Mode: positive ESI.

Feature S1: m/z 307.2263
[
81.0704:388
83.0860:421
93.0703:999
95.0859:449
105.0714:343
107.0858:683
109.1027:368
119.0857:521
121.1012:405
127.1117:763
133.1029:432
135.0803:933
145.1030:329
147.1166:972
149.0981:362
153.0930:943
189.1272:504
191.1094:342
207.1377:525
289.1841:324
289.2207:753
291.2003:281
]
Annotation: Likely formula C19H30O3 ([M+H]+, ion C19H31O3+). (p = 0.80). Retention 4.7 min.
Peak formulas, by exact mass: 207.1377 = C13H19O2+; 189.1272 = C13H17O+; 147.1166 = C11H15+; 127.1117 = C8H15O+; 121.1012 = C9H13+; 119.0857 = C9H11+; 107.0858 = C8H11+; 95.0859 = C7H11+; 93.0703 = C7H9+; 83.0860 = C6H11+; 81.0704 = C6H9+

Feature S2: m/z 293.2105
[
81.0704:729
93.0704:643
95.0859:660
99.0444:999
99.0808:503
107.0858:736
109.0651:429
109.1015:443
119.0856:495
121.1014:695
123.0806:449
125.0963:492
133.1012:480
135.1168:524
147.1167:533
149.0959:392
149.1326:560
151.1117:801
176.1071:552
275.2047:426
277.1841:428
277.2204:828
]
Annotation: Fragments with one fitting formula: 149.1326 C11H17+, 147.1167 C11H15+, 135.1168 C10H15+, 133.1012 C10H13+, 125.0963 C8H13O+, 121.1014 C9H13+, 119.0856 C9H11+, 109.1015 C8H13+, 109.0651 C7H9O+, 107.0858 C8H11+, 99.0808 C6H11O+, 99.0444 C5H7O2+, 95.0859 C7H11+, 93.0704 C7H9+, 81.0704 C6H9+. No confident formula. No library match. Retention 4.9 min.

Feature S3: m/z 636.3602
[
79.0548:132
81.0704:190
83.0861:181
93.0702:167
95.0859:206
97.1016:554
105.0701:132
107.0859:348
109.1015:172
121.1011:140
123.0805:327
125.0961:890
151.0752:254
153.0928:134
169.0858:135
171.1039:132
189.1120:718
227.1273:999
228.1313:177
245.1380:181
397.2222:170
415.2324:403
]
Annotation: Best ion formula, uncertain: C30H54NO13+. Retention 4.8 min.
Peak formulas, by exact mass: 415.2324 = C21H35O8+; 397.2222 = C21H33O7+; 245.1380 = C12H21O5+; 227.1273 = C12H19O4+; 189.1120 = C9H17O4+; 171.1039 = C12H13N+•; 169.0858 = C9H13O3+; 151.0752 = C9H11O2+; 125.0961 = C8H13O+; 121.1011 = C9H13+; 109.1015 = C8H13+; 107.0859 = C8H11+; 105.0701 = C8H9+; 97.1016 = C7H13+; 95.0859 = C7H11+; 93.0702 = C7H9+; 83.0861 = C6H11+; 81.0704 = C6H9+; 79.0548 = C6H7+

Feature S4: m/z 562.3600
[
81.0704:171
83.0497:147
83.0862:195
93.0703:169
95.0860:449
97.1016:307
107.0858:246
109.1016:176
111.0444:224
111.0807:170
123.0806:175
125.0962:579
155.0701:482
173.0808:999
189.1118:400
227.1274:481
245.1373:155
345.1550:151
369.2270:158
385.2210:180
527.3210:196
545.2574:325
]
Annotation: Best ion formula, uncertain: C28H52NO10+. A better scan would help confirm this. (p = 0.66). Retention 4.8 min.
Peak formulas, by exact mass: 527.3210 = C28H47O9+; 385.2210 = C20H33O7+; 369.2270 = C20H33O6+; 345.1550 = C16H25O8+; 227.1274 = C12H19O4+; 189.1118 = C9H17O4+; 173.0808 = C8H13O4+; 155.0701 = C8H11O3+; 125.0962 = C8H13O+; 111.0807 = C7H11O+; 111.0444 = C6H7O2+; 109.1016 = C8H13+; 107.0858 = C8H11+; 97.1016 = C7H13+; 95.0860 = C7H11+; 93.0703 = C7H9+; 83.0862 = C6H11+; 83.0497 = C5H7O+; 81.0704 = C6H9+

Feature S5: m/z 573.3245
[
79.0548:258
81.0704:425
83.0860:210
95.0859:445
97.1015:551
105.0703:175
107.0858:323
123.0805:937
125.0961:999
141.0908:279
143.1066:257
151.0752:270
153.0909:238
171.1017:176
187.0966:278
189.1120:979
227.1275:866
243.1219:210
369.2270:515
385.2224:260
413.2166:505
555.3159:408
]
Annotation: Losses from the precursor: H2O to 555.3159. Candidate ion formulas, none certain: C29H49O11+, score 0.65; C27H50NaO11+, score 0.18. If C29H49O11+: fragment formulas: 555.3159 C29H47O10+, 413.2166 C21H33O8+, 385.2224 C20H33O7+, 369.2270 C20H33O6+, 227.1275 C12H19O4+, 189.1120 C9H17O4+, 187.0966 C9H15O4+, 171.1017 C9H15O3+, 153.0909 C9H13O2+, 151.0752 C9H11O2+, 143.1066 C8H15O2+, 141.0908 C8H13O2+, 125.0961 C8H13O+, 107.0858 C8H11+, 105.0703 C8H9+, 97.1015 C7H13+, 95.0859 C7H11+, 83.0860 C6H11+, 81.0704 C6H9+, 79.0548 C6H7+. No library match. Retention 4.7 min.

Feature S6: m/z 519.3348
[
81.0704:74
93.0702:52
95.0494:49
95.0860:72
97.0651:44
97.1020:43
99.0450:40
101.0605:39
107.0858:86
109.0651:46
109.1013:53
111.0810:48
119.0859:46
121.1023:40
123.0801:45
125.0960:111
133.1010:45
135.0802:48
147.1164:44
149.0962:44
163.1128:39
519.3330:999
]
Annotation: Fragments with one fitting formula: 149.0962 C10H13O+, 147.1164 C11H15+, 133.1010 C10H13+, 125.0960 C8H13O+, 119.0859 C9H11+, 111.0810 C7H11O+, 109.1013 C8H13+, 109.0651 C7H9O+, 107.0858 C8H11+, 101.0605 C5H9O2+, 97.1020 C7H13+, 97.0651 C6H9O+, 95.0860 C7H11+, 95.0494 C6H7O+, 93.0702 C7H9+, 81.0704 C6H9+. No confident formula. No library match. Retention 4.7 min.

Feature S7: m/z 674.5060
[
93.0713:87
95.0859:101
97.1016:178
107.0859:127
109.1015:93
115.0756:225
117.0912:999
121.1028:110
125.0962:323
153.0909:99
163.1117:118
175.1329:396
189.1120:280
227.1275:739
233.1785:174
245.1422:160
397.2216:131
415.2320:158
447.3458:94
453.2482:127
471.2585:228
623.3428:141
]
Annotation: Tentatively PPG (11), CC(O)COC(C)COC(C)COC(C)COC(C)COC(C)COC(C)COC(C)COC(C)COC(C)COC(C)CO or a related isomer (C33H68O12, [M+NH4]+). A better scan would help confirm this. (p = 0.64). Retention 4.9 min.
Peak formulas, by exact mass: 245.1422 = C15H19NO2+•; 233.1785 = C15H23NO+•; 227.1275 = C12H19O4+; 189.1120 = C9H17O4+; 175.1329 = C9H19O3+; 163.1117 = C11H15O+; 153.0909 = C9H13O2+; 125.0962 = C8H13O+; 117.0912 = C6H13O2+; 115.0756 = C6H11O2+; 109.1015 = C8H13+; 107.0859 = C8H11+; 97.1016 = C7H13+; 95.0859 = C7H11+
Structure candidates for C33H68O12 [M+NH4]+, most likely first: PPG (11), CC(O)COC(C)COC(C)COC(C)COC(C)COC(C)COC(C)COC(C)COC(C)COC(C)COC(C)CO 32%; not listed 68%

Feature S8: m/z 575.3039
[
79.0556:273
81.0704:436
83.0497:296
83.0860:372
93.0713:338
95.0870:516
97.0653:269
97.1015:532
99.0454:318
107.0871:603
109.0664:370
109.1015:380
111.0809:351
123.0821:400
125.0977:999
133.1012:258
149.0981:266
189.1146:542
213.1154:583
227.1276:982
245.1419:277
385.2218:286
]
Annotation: The ion is C28H47O12+. A better scan would help confirm this. Some main peaks are unassigned, so the spectrum may be mixed. Retention 4.7 min.

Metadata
Organism listed for the study: Bike
Instrument: Q Exactive
Study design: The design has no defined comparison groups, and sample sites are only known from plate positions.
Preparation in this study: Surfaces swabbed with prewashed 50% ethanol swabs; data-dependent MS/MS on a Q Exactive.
Extract: 50% ethanol swab
Setting: bike and helmet surfaces
Material: swab of bike, helmet or lock surface
Project: Wide MS Course Human Habitat Group 1
MassIVE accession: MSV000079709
